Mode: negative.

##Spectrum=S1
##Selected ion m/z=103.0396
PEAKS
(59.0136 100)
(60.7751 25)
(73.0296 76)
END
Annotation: The ion is C4H7O3-. A better scan would help confirm this. Eluted at 1.8 min. Energy setting: 30.
Peak assignments: 59.0136: C2H3O2-; 73.0296: C3H5O2-

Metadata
Instrument: Thermo Q Exactive HF hybrid Orbitrap
Run type: pooled QC
This injection: chromatography: HILIC; XBridge BEH Amide (100 x 2.1mm,2.5um); material: HEK cells
Study: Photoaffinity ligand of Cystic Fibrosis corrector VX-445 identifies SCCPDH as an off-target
